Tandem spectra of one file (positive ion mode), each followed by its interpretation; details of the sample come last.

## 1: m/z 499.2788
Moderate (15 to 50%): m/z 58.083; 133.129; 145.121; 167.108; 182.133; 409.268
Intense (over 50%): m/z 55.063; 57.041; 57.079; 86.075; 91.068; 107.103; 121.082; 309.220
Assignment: Unknown. Observed at 2.0 min.

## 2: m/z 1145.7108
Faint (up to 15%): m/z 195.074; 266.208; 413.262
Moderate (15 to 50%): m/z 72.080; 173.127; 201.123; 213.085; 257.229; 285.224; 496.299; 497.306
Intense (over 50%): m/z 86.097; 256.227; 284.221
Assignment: Small ions: 86.097 C5H12N+, 72.080 C4H10N+. Possible markers: 86.097 (leucine or isoleucine immonium). Observed at 2.1 min.

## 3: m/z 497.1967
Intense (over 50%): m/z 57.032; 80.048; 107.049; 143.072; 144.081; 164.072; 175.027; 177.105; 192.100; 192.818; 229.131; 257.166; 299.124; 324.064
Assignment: Small ions: 144.081 C10H10N+, 57.032 C3H5O+. Observed at 1.1 min.

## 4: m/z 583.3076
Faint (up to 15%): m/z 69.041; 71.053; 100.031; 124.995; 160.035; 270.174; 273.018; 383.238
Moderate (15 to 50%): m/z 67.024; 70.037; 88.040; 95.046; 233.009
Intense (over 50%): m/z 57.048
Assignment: Small ions: 88.040 C3H6NO2+. Observed at 2.4 min.

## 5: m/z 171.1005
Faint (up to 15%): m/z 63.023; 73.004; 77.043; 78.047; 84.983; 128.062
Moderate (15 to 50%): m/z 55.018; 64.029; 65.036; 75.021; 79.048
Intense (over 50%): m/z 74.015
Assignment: Tentative formulas, best first: C9H15O3+ 0.58. Under C9H15O3+: fragment formulas: 63.023 C5H3+, 55.018 C3H3O+. Observed at 1.8 min.

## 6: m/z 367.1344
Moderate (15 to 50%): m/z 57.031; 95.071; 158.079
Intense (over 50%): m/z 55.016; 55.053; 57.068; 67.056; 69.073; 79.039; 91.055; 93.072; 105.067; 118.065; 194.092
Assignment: Small ions: 118.065 C8H8N+, 79.039 C2H7O3+, 57.068 C4H9+, 55.053 C4H7+, 55.016 C3H3O+. Observed at 1.5 min.

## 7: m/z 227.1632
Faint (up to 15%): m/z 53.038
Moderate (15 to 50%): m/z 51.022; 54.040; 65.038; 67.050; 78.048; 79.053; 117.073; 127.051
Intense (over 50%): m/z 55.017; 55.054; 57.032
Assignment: Best ion formula, uncertain: C13H23O3+. Observed at 2.2 min.
Chance of each structure for C13H22O3 [M+H]+: 8-ethenoxyoctyl prop-2-enoate, C=COCCCCCCCCOC(=O)C=C, p=17%; not listed, p=83%
Assigned peaks: 51.022: C4H3+ (C9H20O3 lost); 53.038: C4H5+ (C9H18O3 lost); 55.017: C3H3O+ (C10H20O2 lost); 55.054: C4H7+ (C9H16O3 lost); 57.032: C3H5O+ (C10H18O2 lost); 65.038: C5H5+ (C8H18O3 lost); 79.053: C6H7+ (C7H16O3 lost)

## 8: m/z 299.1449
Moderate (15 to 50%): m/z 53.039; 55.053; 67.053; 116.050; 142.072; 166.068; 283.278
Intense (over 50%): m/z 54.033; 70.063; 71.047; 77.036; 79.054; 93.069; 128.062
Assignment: Small ions: 79.054 C6H7+, 70.063 C4H8N+, 55.053 C4H7+, 54.033 C3H4N+, 53.039 C4H5+. Possible markers: 70.063 (proline immonium). Observed at 1.6 min.

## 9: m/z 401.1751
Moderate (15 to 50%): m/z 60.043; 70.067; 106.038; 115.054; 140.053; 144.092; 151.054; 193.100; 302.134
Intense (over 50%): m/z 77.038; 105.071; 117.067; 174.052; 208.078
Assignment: Unassigned. Observed at 1.5 min.

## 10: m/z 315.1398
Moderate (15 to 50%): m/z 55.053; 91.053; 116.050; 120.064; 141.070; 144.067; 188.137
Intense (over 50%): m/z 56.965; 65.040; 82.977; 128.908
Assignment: Small ions: 141.070 C11H9+, 120.064 C4H10NO3+, 116.050 C8H6N+, 65.040 C5H5+, 55.053 C4H7+. Observed at 1.2 min.

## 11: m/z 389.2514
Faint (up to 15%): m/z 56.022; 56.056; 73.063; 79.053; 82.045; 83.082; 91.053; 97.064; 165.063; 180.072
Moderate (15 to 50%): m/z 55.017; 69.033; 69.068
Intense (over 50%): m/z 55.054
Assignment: Small ions: 69.068 C5H9+, 55.054 C4H7+, 55.017 C3H3O+. Observed at 2.3 min.

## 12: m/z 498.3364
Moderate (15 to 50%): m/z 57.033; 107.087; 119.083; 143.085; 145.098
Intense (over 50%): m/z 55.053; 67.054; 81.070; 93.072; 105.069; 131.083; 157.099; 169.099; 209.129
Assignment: Small ions: 143.085 C11H11+, 107.087 C8H11+, 57.033 C3H5O+, 55.053 C4H7+. Observed at 1.6 min.

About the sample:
Species: Antarctic bacteria
Mass spectrometer: Agilent QTOF
Study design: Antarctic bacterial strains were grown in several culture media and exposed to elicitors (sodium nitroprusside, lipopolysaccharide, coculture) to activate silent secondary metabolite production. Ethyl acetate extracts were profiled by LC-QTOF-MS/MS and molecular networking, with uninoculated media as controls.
Medium: CGA
Title: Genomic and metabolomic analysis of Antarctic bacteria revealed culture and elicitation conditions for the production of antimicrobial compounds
